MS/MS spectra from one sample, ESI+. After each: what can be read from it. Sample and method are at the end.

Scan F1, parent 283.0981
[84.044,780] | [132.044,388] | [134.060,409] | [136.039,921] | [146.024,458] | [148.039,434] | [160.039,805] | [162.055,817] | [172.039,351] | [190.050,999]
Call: Probably not a sample metabolite as such: calcium adduct ion, CaC11H19N2O4+. Estimated probability 0.53. RT = 0.5 min

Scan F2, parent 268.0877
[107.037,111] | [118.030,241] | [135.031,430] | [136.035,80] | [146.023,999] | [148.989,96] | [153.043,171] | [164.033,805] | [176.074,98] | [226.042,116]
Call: Probably not a sample metabolite as such: calcium adduct ion, CaC14H16N2O+. Estimated probability 0.50. RT = 1.8 min

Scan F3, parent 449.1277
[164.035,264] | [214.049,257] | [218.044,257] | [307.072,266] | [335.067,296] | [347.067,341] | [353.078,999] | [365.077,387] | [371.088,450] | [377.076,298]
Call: Likely metal adduct ion. Estimated probability 0.52. RT = 3.1 min

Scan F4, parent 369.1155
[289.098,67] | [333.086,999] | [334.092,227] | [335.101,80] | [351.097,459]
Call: Fragment formulas: 351.097 C19H15N2O5+, 333.086 C19H13N2O4+, 289.098 C18H13N2O2+. Tentative composition C19H17N2O6+. Estimated probability 0.53. RT = 3.2 min.
Ranked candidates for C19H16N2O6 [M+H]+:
CCc1cc(-c2n[nH]c(C(=O)O)c2-c2ccc3c(c2)OCO3)c(O)cc1O 0.29
something else 0.71

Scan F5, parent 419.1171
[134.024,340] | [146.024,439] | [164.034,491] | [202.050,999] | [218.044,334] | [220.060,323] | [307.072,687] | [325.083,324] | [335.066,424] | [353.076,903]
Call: Likely metal adduct ion. Estimated probability 0.62. RT = 3.3 min

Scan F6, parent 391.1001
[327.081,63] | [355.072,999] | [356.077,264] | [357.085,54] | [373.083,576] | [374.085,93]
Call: Likely siloxane background ion. Estimated probability 0.95. RT = 3.4 min

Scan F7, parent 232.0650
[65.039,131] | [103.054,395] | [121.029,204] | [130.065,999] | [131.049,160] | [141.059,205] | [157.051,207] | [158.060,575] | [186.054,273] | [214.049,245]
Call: Ion C12H10NO4+, likely [M+H]+ of C12H9NO4; structure open. Estimated probability 0.71. RT = 3.9 min

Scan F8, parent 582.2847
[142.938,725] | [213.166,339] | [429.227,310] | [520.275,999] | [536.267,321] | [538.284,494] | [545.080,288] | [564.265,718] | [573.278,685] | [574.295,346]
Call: Losses from the precursor: H2O to 564.265, CO2 to 538.284. Tentative composition C31H45KNO7+. Another ion of the same compound would help confirm this. Estimated probability 0.57. RT = 5.4 min

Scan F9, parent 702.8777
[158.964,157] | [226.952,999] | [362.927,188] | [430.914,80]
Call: Probably not a sample metabolite as such: salt cluster ion, C10O10F15Na6+. Estimated probability 0.64. RT = 12.1 min

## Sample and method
Sample origin: Homo sapiens
Acquired on: maXis
Preparation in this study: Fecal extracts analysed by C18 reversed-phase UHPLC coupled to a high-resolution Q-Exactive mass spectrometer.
Clinical group: ulcerative colitis
Material: feces
Dataset: IBD Severity Part 2 Human Samples
